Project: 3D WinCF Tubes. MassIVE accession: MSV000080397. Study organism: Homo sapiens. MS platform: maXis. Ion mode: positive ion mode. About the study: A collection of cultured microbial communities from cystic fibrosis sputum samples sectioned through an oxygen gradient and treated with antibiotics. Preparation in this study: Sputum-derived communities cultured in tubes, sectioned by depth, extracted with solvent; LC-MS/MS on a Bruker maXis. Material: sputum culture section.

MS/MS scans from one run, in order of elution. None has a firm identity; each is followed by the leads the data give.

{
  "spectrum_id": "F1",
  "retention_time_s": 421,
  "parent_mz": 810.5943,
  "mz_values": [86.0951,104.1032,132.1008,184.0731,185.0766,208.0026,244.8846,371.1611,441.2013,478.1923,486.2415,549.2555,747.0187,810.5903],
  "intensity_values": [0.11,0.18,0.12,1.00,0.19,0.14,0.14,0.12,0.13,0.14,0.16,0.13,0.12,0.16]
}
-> A weak lead: PC 38:4, C46H84NO8P, [M+H]+. Confidence 0.57.
Annotated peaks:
  810.5903 precursor
  132.1008 C6H14NO2+
  86.0951 C5H12N+

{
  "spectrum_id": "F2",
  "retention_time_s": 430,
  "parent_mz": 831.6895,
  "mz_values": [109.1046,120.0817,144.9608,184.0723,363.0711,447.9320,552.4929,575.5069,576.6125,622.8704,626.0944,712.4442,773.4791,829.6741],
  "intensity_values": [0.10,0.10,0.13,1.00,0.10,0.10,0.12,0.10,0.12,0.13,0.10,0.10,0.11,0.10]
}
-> Ion formula probably C47H96N2O7P+.
Annotated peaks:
  120.0817 C8H10N+

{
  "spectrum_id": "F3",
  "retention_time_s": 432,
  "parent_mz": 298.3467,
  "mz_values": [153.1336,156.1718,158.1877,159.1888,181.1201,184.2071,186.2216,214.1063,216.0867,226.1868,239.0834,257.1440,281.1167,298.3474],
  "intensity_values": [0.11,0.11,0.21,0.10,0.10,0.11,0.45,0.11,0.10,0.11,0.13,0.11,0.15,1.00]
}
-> Ion formula probably C20H44N+.

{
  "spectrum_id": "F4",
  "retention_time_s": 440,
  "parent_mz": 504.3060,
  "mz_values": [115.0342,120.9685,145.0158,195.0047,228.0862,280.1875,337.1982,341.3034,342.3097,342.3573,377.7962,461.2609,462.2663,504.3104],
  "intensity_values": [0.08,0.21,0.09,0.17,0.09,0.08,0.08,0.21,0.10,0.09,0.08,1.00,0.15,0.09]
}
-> Probably LPE 18:0, C23H48NO7P, as [M+Na]+. Confidence 0.80.
Annotated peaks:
  461.2609 C21H43NaO7P+ (loss of C2H5N)
  341.3034 C21H41O3+
  280.1875 C14H27NNaO3+
  120.9685 C2H2O4P+

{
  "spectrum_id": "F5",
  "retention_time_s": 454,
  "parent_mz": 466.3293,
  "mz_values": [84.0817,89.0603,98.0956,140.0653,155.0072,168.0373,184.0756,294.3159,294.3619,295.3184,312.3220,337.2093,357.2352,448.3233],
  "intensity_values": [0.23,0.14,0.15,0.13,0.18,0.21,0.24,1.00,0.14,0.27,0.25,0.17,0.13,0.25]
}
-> A weak lead: LPE O-18:1, C23H48NO6P, [M+H]+.

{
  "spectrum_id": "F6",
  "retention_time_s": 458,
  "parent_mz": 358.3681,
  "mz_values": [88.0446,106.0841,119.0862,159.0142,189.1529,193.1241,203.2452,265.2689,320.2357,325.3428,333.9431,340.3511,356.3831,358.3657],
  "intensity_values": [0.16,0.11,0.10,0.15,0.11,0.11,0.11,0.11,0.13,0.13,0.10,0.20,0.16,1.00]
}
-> Ion formula probably C22H48NO2+.

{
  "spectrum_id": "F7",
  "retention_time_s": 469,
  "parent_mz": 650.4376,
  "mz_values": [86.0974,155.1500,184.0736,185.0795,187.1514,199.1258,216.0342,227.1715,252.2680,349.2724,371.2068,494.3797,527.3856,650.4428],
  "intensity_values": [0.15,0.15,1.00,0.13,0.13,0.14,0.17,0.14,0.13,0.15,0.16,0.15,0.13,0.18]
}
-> A weak lead: PC 25:1;O, C33H64NO9P, [M+H]+. Confidence 0.57.
Annotated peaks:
  650.4428 precursor
  527.3856 C30H56O5P+
  349.2724 C22H37O3+
  252.2680 C17H34N+
  86.0974 C5H12N+

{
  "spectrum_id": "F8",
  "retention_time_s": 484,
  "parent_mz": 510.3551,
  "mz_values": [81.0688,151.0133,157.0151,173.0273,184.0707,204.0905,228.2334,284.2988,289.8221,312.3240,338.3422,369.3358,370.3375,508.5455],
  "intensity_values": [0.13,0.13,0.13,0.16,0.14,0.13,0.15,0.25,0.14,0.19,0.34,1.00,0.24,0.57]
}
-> Ion formula probably C25H53NO7P+.

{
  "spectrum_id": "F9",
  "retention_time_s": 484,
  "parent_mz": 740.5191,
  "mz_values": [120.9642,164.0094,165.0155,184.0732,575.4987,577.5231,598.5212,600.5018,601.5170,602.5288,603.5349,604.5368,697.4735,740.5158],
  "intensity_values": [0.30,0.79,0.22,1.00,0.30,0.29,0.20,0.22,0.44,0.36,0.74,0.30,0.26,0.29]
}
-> Ion formula probably C41H75NO8P+. This scan alone may not settle the call. Confidence 0.76.
Annotated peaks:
  740.5158 precursor
  697.4735 C39H70O8P+ (loss of C2H5N)
  603.5349 C39H71O4+
  601.5170 C39H69O4+
  575.4987 C37H67O4+
  164.0094 C4H7NO4P+

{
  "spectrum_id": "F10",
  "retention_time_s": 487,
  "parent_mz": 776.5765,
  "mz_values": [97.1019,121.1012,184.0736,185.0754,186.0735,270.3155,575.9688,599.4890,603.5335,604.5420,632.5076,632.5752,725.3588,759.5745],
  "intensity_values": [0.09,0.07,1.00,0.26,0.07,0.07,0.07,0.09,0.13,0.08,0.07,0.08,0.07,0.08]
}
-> Ion formula probably C42H83NO9P+. This scan alone may not settle the call. Confidence 0.81.
Annotated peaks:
  604.5420 C35H75NO4P+
  603.5335 C39H71O4+
  270.3155 C18H40N+
  121.1012 C9H13+
  97.1019 C7H13+

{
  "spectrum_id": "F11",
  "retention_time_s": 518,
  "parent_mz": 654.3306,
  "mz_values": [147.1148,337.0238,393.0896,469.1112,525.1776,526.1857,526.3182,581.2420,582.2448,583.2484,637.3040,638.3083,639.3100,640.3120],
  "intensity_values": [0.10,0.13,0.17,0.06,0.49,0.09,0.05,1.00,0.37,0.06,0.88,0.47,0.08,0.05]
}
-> Ion formula probably C33H54NO8P2+. This spectrum alone may not be enough to confirm it. Confidence 0.62.
Annotated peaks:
  637.3040 C33H51O8P2+ (loss of NH3)
  581.2420 C29H43O8P2+ (loss of C4H11N)
  525.1776 C25H35O8P2+
Possible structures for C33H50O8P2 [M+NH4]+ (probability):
  0.30 CC(C)(C)c1ccc(OP2(=O)OCC3(CO2)COP(=O)(Oc2ccc(C(C)(C)C)cc2C(C)(C)C)OC3)c(C(C)(C)C)c1
  0.70 not listed

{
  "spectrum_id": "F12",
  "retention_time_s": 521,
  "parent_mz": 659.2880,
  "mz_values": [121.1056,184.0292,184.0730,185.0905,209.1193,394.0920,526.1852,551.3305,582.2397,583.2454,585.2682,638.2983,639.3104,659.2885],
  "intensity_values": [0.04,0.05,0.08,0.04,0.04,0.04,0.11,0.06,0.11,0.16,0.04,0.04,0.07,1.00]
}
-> Formula: undetermined. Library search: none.

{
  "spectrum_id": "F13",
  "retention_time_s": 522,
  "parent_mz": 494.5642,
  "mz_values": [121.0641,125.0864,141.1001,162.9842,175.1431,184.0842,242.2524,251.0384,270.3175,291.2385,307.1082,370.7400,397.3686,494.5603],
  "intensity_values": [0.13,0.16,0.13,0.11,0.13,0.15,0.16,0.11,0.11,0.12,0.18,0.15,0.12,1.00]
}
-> Ion formula probably C34H72N+. This scan alone may not settle the call. Some main peaks are unassigned, so the spectrum may be mixed.

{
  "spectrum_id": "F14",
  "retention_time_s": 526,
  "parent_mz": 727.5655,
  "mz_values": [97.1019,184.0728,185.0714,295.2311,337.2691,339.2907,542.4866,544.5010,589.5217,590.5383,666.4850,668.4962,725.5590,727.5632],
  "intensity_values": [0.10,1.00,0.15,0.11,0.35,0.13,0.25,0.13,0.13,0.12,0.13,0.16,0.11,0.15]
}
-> Ion formula probably C39H81N2NaO6P+. This spectrum alone may not be enough to confirm it. Confidence 0.61.
Annotated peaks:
  668.4962 C36H72NNaO6P+ (loss of C3H9N)
  97.1019 C7H13+

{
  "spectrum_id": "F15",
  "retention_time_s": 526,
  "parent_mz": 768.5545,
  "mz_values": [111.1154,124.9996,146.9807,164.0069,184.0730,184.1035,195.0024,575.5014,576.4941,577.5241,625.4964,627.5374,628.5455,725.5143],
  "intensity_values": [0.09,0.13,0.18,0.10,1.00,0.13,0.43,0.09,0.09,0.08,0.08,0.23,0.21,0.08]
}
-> Ion formula probably C43H79NO8P+. Class: Glycerophospholipids. Confidence 0.74.
Annotated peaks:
  725.5143 C41H74O8P+ (loss of C2H5N)
  627.5374 C41H71O4+
  576.4941 C36H66NO4+
  575.5014 C37H67O4+
  124.9996 C2H6O4P+
  111.1154 C8H15+

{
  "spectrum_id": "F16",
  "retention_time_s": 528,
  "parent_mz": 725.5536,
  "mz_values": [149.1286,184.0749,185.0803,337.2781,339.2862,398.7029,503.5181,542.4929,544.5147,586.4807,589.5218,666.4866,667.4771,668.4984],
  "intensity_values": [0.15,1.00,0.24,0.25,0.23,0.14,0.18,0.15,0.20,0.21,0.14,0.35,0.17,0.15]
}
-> A weak lead: SM 36:4;O2, C41H77N2O6P, [M+H]+. This scan alone may not settle the call. Confidence 0.68.
Annotated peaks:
  668.4984 C38H71NO6P+ (loss of C3H7N)
  667.4771 C37H68N2O6P+ (loss of C4H10)
  666.4866 C38H69NO6P+ (loss of C3H9N)
  542.4929 C36H64NO2+
  503.5181 C35H67O+
  339.2862 C21H39O3+
  149.1286 C6H17N2O2+

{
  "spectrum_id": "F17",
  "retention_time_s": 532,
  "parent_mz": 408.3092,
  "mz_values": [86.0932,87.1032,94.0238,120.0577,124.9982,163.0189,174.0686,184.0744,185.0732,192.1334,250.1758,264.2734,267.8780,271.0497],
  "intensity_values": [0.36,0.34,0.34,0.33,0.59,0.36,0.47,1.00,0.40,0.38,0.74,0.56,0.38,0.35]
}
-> Formula: undetermined. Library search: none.

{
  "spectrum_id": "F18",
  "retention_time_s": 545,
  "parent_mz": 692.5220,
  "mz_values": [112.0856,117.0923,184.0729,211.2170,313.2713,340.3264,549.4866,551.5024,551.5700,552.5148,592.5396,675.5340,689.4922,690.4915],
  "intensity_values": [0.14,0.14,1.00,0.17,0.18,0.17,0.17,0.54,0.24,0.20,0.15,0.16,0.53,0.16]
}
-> Ion formula probably C37H75NO8P+. Confidence 0.76.
Annotated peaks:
  592.5396 C34H75NO4P+ (loss of C3O4)
  551.5024 C35H67O4+
  549.4866 C35H65O4+
  313.2713 C19H37O3+

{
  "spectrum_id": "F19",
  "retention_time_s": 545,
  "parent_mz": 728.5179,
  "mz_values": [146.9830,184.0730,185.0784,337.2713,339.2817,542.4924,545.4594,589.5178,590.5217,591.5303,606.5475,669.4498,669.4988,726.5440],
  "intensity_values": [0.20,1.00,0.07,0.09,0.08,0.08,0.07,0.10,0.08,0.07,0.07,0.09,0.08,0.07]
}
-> Probably PC 32:3, C40H74NO8P, as [M+H]+. Confidence 0.74.
Annotated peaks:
  669.4498 C37H66O8P+ (loss of C3H9N)
  591.5303 C38H71O4+
  589.5178 C38H69O4+
  542.4924 C36H64NO2+
  337.2713 C21H37O3+
  146.9830 C4H4O4P+

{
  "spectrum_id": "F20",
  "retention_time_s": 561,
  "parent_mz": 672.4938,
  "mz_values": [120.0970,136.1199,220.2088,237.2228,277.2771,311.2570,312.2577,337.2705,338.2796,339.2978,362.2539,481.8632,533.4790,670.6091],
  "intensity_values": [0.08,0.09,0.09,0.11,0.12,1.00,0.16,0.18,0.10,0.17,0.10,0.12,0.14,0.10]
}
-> A weak lead: PA O-34:4, C37H67O7P, [M+NH4]+. Confidence 0.57.
Annotated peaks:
  338.2796 C17H41NO3P+
  337.2705 C21H37O3+
  311.2570 C19H35O3+

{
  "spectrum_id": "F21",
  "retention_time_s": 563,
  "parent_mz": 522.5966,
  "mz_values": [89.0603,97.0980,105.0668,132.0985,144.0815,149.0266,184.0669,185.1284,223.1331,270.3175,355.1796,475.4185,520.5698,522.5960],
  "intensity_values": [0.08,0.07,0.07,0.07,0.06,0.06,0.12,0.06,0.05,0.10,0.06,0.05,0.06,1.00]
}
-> Ion formula probably C36H76N+.

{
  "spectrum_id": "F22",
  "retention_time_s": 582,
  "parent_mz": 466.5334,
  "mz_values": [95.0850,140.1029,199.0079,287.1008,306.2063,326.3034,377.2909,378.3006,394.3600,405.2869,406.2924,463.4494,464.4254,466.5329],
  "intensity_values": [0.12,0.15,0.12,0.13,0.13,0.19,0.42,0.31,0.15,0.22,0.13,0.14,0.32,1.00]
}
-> Ion formula probably C32H68N+. This scan alone may not settle the call. Some main peaks are unassigned, so the spectrum may be mixed.

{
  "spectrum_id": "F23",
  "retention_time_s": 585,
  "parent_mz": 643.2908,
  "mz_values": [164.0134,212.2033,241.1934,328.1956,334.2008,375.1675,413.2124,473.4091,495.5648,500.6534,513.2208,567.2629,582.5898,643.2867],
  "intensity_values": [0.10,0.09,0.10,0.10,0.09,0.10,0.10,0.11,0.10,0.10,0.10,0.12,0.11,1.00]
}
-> Ion formula probably C33H50NaO7P2+. Another ion of the same compound would help confirm this.

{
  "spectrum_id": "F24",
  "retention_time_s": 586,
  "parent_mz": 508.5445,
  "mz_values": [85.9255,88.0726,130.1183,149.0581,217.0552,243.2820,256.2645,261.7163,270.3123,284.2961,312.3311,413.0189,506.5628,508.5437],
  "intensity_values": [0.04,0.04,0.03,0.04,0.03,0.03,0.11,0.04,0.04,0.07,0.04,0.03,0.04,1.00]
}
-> Ion formula probably C34H70NO+.

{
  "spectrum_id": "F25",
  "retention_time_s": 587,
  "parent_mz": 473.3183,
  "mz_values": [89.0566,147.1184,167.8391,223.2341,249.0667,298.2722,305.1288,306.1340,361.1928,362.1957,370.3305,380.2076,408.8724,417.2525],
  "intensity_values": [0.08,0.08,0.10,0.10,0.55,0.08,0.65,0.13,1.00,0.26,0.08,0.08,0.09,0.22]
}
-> Ion C29H46O3P+, likely [M+H]+ of C29H45O3P; structure open. Confidence 0.89.
Annotated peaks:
  417.2525 C25H38O3P+ (loss of C4H8)
  361.1928 C21H30O3P+
  305.1288 C17H22O3P+
  249.0667 C13H14O3P+
Possible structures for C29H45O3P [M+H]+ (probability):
  0.25 CC(C)(C)c1ccc(OP(C)(=O)Oc2ccc(C(C)(C)C)cc2C(C)(C)C)c(C(C)(C)C)c1
  0.14 bis(2,4-ditert-butylphenyl) methyl phosphite, COP(Oc1ccc(C(C)(C)C)cc1C(C)(C)C)Oc1ccc(C(C)(C)C)cc1C(C)(C)C
  0.11 Cc1cc(C(C)(C)C)c(OP(O)Oc2ccc(C(C)(C)C)cc2C(C)(C)C)c(C(C)(C)C)c1
  0.50 not listed

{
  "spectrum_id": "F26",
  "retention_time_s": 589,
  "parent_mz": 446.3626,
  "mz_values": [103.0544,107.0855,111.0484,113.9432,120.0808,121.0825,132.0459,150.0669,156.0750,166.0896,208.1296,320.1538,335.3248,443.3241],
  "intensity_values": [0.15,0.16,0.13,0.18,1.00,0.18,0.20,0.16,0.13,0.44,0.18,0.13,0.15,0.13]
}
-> Ion C28H48NO3+, likely [M+H]+ of C28H47NO3; structure open. Some main peaks are unassigned, so the spectrum may be mixed.

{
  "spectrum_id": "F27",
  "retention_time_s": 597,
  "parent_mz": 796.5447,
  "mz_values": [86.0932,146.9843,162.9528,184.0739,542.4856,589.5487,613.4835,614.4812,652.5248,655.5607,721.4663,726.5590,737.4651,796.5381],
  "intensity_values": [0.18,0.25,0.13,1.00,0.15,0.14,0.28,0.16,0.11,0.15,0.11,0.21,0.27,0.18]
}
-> Ion formula probably C42H80NNaO9P+. Confidence 0.57.
Annotated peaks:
  796.5381 precursor
  737.4651 C39H71NaO9P+ (loss of C3H9N)
  655.5607 C41H76NaO4+
  146.9843 C4H4O4P+

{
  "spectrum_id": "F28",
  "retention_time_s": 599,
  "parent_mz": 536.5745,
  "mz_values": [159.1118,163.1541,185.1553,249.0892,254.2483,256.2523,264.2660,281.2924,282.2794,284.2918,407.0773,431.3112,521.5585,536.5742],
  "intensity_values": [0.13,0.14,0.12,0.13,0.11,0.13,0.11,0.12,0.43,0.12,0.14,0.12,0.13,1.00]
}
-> Ion formula probably C36H74NO+. This scan alone may not settle the call.

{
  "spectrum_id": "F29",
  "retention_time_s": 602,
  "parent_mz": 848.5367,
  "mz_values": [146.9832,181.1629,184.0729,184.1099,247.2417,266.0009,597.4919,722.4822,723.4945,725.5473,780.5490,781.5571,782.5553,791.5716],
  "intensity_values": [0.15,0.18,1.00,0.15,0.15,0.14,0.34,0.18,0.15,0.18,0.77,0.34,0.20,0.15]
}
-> Ion formula probably C45H80NNaO10P+. Another ion of the same compound would help confirm this. Confidence 0.53.
Annotated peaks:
  247.2417 C18H31+
  146.9832 C4H4O4P+
